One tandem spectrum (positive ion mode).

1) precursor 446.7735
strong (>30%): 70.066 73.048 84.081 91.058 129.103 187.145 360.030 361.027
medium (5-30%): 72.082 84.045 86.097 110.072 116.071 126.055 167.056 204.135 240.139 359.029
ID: Small ions: 116.071 C5H10NO2+, 110.072 C5H8N3+, 86.097 C5H12N+, 84.081 C5H10N+, 84.045 C4H6NO+, 72.082 C4H10N+, 70.066 C4H8N+. Possible markers: 110.072 (histidine immonium), 86.097 (leucine or isoleucine immonium), 84.081 (lysine or pipecolate immonium). Retention time: 408 s.

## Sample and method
Source: Mus musculus
Instrument: Q-Exactive
Study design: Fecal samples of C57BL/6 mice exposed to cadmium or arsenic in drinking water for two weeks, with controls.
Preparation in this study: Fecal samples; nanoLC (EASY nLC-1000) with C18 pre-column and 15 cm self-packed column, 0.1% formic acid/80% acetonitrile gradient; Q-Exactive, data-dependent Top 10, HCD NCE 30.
Material: feces
Medium: drinking water
Time: 2 weeks exposure
Strain: C57BL/6
Method: nanoLC Q-Exactive positive DDA
Dataset: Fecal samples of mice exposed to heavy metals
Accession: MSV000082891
